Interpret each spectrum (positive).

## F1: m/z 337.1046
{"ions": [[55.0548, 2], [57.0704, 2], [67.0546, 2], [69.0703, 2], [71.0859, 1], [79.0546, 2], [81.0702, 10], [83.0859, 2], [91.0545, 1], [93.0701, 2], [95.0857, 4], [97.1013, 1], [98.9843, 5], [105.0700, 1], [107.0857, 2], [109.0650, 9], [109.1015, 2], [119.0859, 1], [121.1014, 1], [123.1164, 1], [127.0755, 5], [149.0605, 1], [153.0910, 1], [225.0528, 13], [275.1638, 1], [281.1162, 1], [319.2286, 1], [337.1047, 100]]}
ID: C18H18NaO5+; most likely C18H18O5 as [M+Na]+. No structure assigned. A better scan would help confirm this. (p = 0.84). Observed at 4.1 min.
Fragment ions: 337.1047 C18H18NaO5+ (precursor); 225.0528 C12H10NaO3+ (loss of C6H8O2); 153.0910 C9H13O2+ (loss of C9H5NaO3); 149.0605 C9H9O2+ (loss of C9H9NaO3); 127.0755 C7H11O2+; 121.1014 C9H13+; 119.0859 C9H11+; 109.1015 C8H13+; 109.0650 C7H9O+; 107.0857 C8H11+; 105.0700 C8H9+; 97.1013 C7H13+; 95.0857 C7H11+; 93.0701 C7H9+; 91.0545 C7H7+; 83.0859 C6H11+; 81.0702 C6H9+; 79.0546 C6H7+; 71.0859 C5H11+; 69.0703 C5H9+; 67.0546 C5H7+; 57.0704 C4H9+; 55.0548 C4H7+

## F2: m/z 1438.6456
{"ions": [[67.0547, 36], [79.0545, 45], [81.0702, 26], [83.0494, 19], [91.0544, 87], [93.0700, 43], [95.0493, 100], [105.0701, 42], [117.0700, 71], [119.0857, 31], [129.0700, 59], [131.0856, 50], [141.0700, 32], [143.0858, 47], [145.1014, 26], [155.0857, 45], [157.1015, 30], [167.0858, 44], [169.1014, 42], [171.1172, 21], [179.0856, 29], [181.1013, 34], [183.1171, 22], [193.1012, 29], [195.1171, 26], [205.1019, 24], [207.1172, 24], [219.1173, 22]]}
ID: By mass alone: 171.1172 C13H15+, 169.1014 C13H13+, 157.1015 C12H13+, 155.0857 C12H11+, 145.1014 C11H13+, 143.0858 C11H11+, 141.0700 C11H9+, 131.0856 C10H11+, 129.0700 C10H9+, 119.0857 C9H11+, 117.0700 C9H9+, 105.0701 C8H9+, 93.0700 C7H9+, 91.0544 C7H7+, 81.0702 C6H9+, 79.0545 C6H7+, 67.0547 C5H7+. Possible markers: 91.0544 (benzyl or tropylium). Formula: undetermined. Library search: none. Observed at 4.1 min.

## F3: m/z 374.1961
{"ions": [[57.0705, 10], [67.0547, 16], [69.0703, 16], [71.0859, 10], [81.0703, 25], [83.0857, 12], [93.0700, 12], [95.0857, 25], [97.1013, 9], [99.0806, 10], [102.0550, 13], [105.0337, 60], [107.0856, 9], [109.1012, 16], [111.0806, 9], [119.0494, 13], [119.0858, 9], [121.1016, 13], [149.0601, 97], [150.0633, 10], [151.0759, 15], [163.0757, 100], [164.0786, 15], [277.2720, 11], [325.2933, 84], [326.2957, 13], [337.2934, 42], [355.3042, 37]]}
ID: C21H28NO5+; most likely C21H24O5 as [M+NH4]+. No structure assigned. (p = 0.88). Observed at 4.1 min.
Fragment ions: 163.0757 C10H11O2+; 151.0759 C9H11O2+; 149.0601 C9H9O2+; 121.1016 C9H13+; 119.0858 C9H11+; 119.0494 C8H7O+; 111.0806 C7H11O+; 109.1012 C8H13+; 107.0856 C8H11+; 105.0337 C7H5O+; 99.0806 C6H11O+; 97.1013 C7H13+; 95.0857 C7H11+; 93.0700 C7H9+; 83.0857 C6H11+; 81.0703 C6H9+; 71.0859 C5H11+; 69.0703 C5H9+; 67.0547 C5H7+; 57.0705 C4H9+

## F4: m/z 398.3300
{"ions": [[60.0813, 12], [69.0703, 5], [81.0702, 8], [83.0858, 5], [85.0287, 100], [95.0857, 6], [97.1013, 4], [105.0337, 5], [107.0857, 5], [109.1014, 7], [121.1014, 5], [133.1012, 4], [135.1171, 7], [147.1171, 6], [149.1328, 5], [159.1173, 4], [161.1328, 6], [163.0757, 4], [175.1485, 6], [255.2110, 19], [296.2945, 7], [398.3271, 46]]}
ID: By mass alone: 161.1328 C12H17+, 147.1171 C11H15+, 135.1171 C10H15+, 109.1014 C8H13+, 107.0857 C8H11+, 95.0857 C7H11+, 85.0287 C4H5O2+, 81.0702 C6H9+, 60.0813 C3H10N+. Possible markers: 85.0287 (the acylcarnitine marker). Formula: undetermined. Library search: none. Observed at 4.1 min.

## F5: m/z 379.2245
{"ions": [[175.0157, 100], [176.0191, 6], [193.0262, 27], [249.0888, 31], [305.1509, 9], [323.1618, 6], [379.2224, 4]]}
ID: Formula: undetermined. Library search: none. Observed at 4.0 min.

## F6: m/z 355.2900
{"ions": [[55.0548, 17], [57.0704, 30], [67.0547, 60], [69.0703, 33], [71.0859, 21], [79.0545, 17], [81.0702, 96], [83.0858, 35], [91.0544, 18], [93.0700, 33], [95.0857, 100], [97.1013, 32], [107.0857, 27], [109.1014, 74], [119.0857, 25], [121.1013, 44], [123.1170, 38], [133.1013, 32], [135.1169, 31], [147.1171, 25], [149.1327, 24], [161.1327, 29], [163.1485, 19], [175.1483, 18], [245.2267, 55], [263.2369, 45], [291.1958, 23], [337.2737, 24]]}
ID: By mass alone: 163.1485 C12H19+, 149.1327 C11H17+, 147.1171 C11H15+, 135.1169 C10H15+, 133.1013 C10H13+, 123.1170 C9H15+, 121.1013 C9H13+, 119.0857 C9H11+, 109.1014 C8H13+, 107.0857 C8H11+, 97.1013 C7H13+, 95.0857 C7H11+, 93.0700 C7H9+, 91.0544 C7H7+, 83.0858 C6H11+, 81.0702 C6H9+, 79.0545 C6H7+, 71.0859 C5H11+, 69.0703 C5H9+, 67.0547 C5H7+, 57.0704 C4H9+, 55.0548 C4H7+. Possible markers: 91.0544 (benzyl or tropylium). Formula: undetermined. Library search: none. Observed at 4.1 min.

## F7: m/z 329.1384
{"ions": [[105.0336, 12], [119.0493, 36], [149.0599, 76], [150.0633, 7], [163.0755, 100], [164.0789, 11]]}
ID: [M+H]+ of C19H20O5; best candidate, uncertain: 2-(2-benzoyloxyethoxy)ethyl 4-methylbenzoate, Cc1ccc(C(=O)OCCOCCOC(=O)c2ccccc2)cc1. (p = 0.62). Observed at 4.1 min.
Chance of each structure for C19H20O5 [M+H]+: 2-(2-benzoyloxyethoxy)ethyl 4-methylbenzoate, Cc1ccc(C(=O)OCCOCCOC(=O)c2ccccc2)cc1: 0.62; something else: 0.38
Fragment ions: 163.0755 C10H11O2+ (loss of C9H10O3); 149.0599 C9H9O2+ (loss of C10H12O3); 119.0493 C8H7O+; 105.0336 C7H5O+

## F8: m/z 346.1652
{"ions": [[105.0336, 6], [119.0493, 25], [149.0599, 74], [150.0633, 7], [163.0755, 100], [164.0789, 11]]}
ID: Tentatively 2-(2-benzoyloxyethoxy)ethyl 4-methylbenzoate, Cc1ccc(C(=O)OCCOCCOC(=O)c2ccccc2)cc1 or a related isomer (C19H20O5, [M+NH4]+). Class: Benzene and substituted derivatives. (p = 0.51). Observed at 4.1 min.
Chance of each structure for C19H20O5 [M+NH4]+: 2-(2-benzoyloxyethoxy)ethyl 4-methylbenzoate, Cc1ccc(C(=O)OCCOCCOC(=O)c2ccccc2)cc1: 0.39; Cc1cccc(C(=O)OCCOCCOC(=O)c2ccccc2)c1 (in silico): 0.04; something else: 0.57
Fragment ions: 163.0755 C10H11O2+ (loss of C9H13NO3); 149.0599 C9H9O2+ (loss of C10H15NO3); 119.0493 C8H7O+; 105.0336 C7H5O+

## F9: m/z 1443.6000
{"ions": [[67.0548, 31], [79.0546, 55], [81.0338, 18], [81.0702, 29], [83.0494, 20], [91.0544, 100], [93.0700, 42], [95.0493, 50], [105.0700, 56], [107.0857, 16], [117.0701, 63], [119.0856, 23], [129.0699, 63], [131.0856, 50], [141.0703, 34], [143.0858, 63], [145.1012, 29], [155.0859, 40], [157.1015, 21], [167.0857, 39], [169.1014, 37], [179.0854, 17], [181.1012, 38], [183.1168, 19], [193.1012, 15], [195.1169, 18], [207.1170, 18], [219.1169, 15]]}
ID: By mass alone: 169.1014 C13H13+, 157.1015 C12H13+, 155.0859 C12H11+, 145.1012 C11H13+, 143.0858 C11H11+, 141.0703 C11H9+, 131.0856 C10H11+, 129.0699 C10H9+, 119.0856 C9H11+, 117.0701 C9H9+, 107.0857 C8H11+, 105.0700 C8H9+, 93.0700 C7H9+, 91.0544 C7H7+, 81.0702 C6H9+, 79.0546 C6H7+, 67.0548 C5H7+. Possible markers: 91.0544 (benzyl or tropylium). Formula: undetermined. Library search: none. Observed at 4.1 min.

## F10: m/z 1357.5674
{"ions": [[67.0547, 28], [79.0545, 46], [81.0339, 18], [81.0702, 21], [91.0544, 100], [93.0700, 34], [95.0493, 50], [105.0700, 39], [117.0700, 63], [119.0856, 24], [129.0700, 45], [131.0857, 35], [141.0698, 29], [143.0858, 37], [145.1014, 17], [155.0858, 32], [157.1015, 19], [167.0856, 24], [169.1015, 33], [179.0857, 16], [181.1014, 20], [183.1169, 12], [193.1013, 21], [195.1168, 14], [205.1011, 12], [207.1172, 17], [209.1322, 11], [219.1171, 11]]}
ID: By mass alone: 169.1015 C13H13+, 157.1015 C12H13+, 155.0858 C12H11+, 145.1014 C11H13+, 143.0858 C11H11+, 141.0698 C11H9+, 131.0857 C10H11+, 129.0700 C10H9+, 119.0856 C9H11+, 117.0700 C9H9+, 105.0700 C8H9+, 93.0700 C7H9+, 91.0544 C7H7+, 81.0702 C6H9+, 79.0545 C6H7+, 67.0547 C5H7+. Possible markers: 91.0544 (benzyl or tropylium). Formula: undetermined. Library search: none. Observed at 4.0 min.

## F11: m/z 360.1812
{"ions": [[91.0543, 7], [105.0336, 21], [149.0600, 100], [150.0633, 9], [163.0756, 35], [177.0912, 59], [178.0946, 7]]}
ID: C20H26NO5+; most likely C20H22O5 as [M+NH4]+. No structure assigned. (p = 0.87). Observed at 4.1 min.
Chance of each structure for C20H22O5 [M+NH4]+: Di(propylene glycol) dibenzoate, CC(COCC(C)OC(=O)c1ccccc1)OC(=O)c1ccccc1: 0.05; O=C(CCc1ccccc1)OCCOCCOC(=O)c1ccccc1 (in silico): 0.05; something else: 0.90
Fragment ions: 177.0912 C11H13O2+ (loss of C9H13NO3); 163.0756 C10H11O2+ (loss of C10H15NO3); 149.0600 C9H9O2+; 105.0336 C7H5O+; 91.0543 C7H7+

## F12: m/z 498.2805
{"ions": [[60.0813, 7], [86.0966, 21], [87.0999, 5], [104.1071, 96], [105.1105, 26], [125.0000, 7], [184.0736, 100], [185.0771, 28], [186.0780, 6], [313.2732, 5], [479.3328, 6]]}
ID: Probably LPS 16:0, C22H44NO9P, as [M+H]+. (p = 0.70). Observed at 4.1 min.
Fragment ions: 313.2732 C19H37O3+ (loss of C3H8NO6P); 184.0736 C5H15NO4P+; 125.0000 C2H6O4P+; 104.1071 C5H14NO+; 86.0966 C5H12N+; 60.0813 C3H10N+

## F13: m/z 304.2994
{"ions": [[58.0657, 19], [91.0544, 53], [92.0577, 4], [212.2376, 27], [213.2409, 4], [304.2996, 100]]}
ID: Tentatively Benzododecinium, CCCCCCCCCCCC[N+](C)(C)Cc1ccccc1 or a related isomer (C21H38N, [M]+). Class: Benzene and substituted derivatives. (p = 0.55). Observed at 4.0 min.
Chance of each structure for C21H38N [M]+: Benzododecinium, CCCCCCCCCCCC[N+](C)(C)Cc1ccccc1: 0.55; something else: 0.45
Fragment ions: 304.2996 C21H38N+ (precursor); 212.2376 C14H30N+ (loss of C7H8); 91.0544 C7H7+; 58.0657 C3H8N+

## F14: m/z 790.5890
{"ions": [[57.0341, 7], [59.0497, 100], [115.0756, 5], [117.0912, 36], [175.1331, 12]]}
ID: [M+NH4]+ of C39H80O14, probably CC(O)COC(C)COC(C)COC(C)COC(C)COC(C)COC(C)COC(C)COC(C)COC(C)COC(C)COC(C)COC(C)CO. Class: Organooxygen compounds. (p = 0.77). Observed at 4.1 min.
Chance of each structure for C39H80O14 [M+NH4]+: CC(O)COC(C)COC(C)COC(C)COC(C)COC(C)COC(C)COC(C)COC(C)COC(C)COC(C)COC(C)COC(C)CO: 0.77; something else: 0.23
Fragment ions: 175.1331 C9H19O3+; 117.0912 C6H13O2+; 115.0756 C6H11O2+; 59.0497 C3H7O+; 57.0341 C3H5O+

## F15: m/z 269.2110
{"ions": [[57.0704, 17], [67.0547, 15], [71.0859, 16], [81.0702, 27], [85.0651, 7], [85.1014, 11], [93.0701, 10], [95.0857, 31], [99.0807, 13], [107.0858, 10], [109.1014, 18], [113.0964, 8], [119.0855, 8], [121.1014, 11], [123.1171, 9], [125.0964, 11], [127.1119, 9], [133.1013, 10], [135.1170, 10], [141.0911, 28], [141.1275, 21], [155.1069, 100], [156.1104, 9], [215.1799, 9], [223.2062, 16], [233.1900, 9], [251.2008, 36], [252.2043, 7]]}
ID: Tentatively the lipid FA 16:2;O (C16H28O3, [M+H]+). (p = 0.53). Observed at 4.0 min.
Fragment ions: 251.2008 C16H27O2+ (loss of H2O); 233.1900 C16H25O+ (loss of 2 H2O); 223.2062 C15H27O+ (loss of CH2O2); 215.1799 C16H23+ (loss of 3 H2O); 155.1069 C9H15O2+ (loss of C7H14O); 141.1275 C9H17O+ (loss of C7H12O2); 141.0911 C8H13O2+ (loss of C8H16O); 135.1170 C10H15+ (loss of C6H14O3); 133.1013 C10H13+ (loss of C6H16O3); 127.1119 C8H15O+ (loss of C8H14O2); 125.0964 C8H13O+ (loss of C8H16O2); 123.1171 C9H15+ (loss of C7H14O3); 121.1014 C9H13+ (loss of C7H16O3); 119.0855 C9H11+ (loss of C7H18O3); 113.0964 C7H13O+ (loss of C9H16O2); 109.1014 C8H13+ (loss of C8H16O3); 107.0858 C8H11+ (loss of C8H18O3); 99.0807 C6H11O+ (loss of C10H18O2); 95.0857 C7H11+ (loss of C9H18O3); 93.0701 C7H9+ (loss of C9H20O3); 85.1014 C6H13+ (loss of C10H16O3); 85.0651 C5H9O+ (loss of C11H20O2); 81.0702 C6H9+ (loss of C10H20O3); 71.0859 C5H11+ (loss of C11H18O3); 67.0547 C5H7+; 57.0704 C4H9+

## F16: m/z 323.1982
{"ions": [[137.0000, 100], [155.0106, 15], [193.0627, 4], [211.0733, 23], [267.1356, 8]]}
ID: [M+H]+ of C15H31O5P, probably butyl 3-dibutoxyphosphorylpropanoate, CCCCOC(=O)CCP(=O)(OCCCC)OCCCC. (p = 0.73). Observed at 4.1 min.
Chance of each structure for C15H31O5P [M+H]+: butyl 3-dibutoxyphosphorylpropanoate, CCCCOC(=O)CCP(=O)(OCCCC)OCCCC: 0.73; something else: 0.27
Fragment ions: 267.1356 C11H24O5P+ (loss of C4H8); 211.0733 C7H16O5P+ (loss of C8H16); 193.0627 C7H14O4P+ (loss of C8H18O); 155.0106 C3H8O5P+ (loss of C12H24); 137.0000 C3H6O4P+ (loss of C12H26O)

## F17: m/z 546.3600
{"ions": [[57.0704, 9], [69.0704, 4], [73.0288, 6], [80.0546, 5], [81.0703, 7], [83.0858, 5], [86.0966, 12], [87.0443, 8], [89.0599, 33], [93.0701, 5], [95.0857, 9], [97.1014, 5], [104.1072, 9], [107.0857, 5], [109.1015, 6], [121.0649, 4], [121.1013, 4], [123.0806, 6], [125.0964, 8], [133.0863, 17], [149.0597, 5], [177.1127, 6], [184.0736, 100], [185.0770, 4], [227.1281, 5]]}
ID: Best ion formula, uncertain: C28H53NO7P+. Class: Glycerophospholipids. A better scan would help confirm this. (p = 0.81). Observed at 4.0 min.
Fragment ions: 227.1281 C12H19O4+; 184.0736 C5H15NO4P+; 149.0597 C9H9O2+; 125.0964 C8H13O+; 123.0806 C8H11O+; 121.1013 C9H13+; 121.0649 C8H9O+; 109.1015 C8H13+; 107.0857 C8H11+; 104.1072 C5H14NO+; 97.1014 C7H13+; 95.0857 C7H11+; 93.0701 C7H9+; 87.0443 C4H7O2+; 86.0966 C5H12N+; 83.0858 C6H11+; 81.0703 C6H9+; 73.0288 C3H5O2+; 69.0704 C5H9+; 57.0704 C4H9+

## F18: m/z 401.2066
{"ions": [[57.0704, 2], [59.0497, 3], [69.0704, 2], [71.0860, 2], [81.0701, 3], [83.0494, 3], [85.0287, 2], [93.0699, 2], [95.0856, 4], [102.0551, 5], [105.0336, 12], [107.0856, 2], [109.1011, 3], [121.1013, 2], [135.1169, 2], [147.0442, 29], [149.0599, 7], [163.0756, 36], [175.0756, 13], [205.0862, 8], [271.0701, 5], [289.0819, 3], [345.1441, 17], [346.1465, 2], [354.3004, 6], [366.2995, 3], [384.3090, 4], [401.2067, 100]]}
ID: Best ion formula, uncertain: C22H29N2O5+. This spectrum alone may not be enough to confirm it. (p = 0.56). Observed at 4.0 min.
Chance of each structure for C22H28N2O5 [M+H]+: O=C(CCc1ccc(O)cc1)NCCCCNC(=O)CCc1ccc(O)c(O)c1 (in silico): 0.12; something else: 0.88
Fragment ions: 401.2067 C22H29N2O5+ (precursor); 345.1441 C18H21N2O5+ (loss of C4H8); 289.0819 C14H13N2O5+ (loss of C8H16); 271.0701 C14H11N2O4+ (loss of C8H18O); 205.0862 C12H13O3+ (loss of C10H16N2O2); 175.0756 C11H11O2+; 163.0756 C10H11O2+; 149.0599 C9H9O2+; 147.0442 C9H7O2+; 135.1169 C10H15+; 121.1013 C9H13+; 109.1011 C8H13+; 107.0856 C8H11+; 105.0336 C7H5O+; 102.0551 C4H8NO2+; 95.0856 C7H11+; 93.0699 C7H9+; 85.0287 C4H5O2+; 83.0494 C5H7O+; 81.0701 C6H9+; 71.0860 C5H11+; 69.0704 C5H9+; 59.0497 C3H7O+; 57.0704 C4H9+

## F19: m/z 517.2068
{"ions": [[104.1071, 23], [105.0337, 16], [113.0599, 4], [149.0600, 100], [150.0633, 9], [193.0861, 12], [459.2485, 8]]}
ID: Best ion formula, uncertain: C27H33O10+. Class: Benzene and substituted derivatives. (p = 0.90). Observed at 4.1 min.
Chance of each structure for C27H32O10 [M+H]+: O=C(CCCC(=O)OCCOCCOC(=O)c1ccccc1)OCCOCCOC(=O)c1ccccc1 (in silico): 0.15; CC(C)(C(=O)OCCOCCOC(=O)c1ccccc1)C(=O)OCCOCCOC(=O)c1ccccc1 (in silico): 0.03; something else: 0.82
Fragment ions: 193.0861 C11H13O3+; 149.0600 C9H9O2+; 113.0599 C6H9O2+; 105.0337 C7H5O+

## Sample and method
Organism or sample type: Homo sapiens
Acquired on: Q Exactive
Sample: method: C18 reverse phase, positive ESI, Q Exactive; extract: ethanol-water (9:1); material: feces; time: day 1
Repository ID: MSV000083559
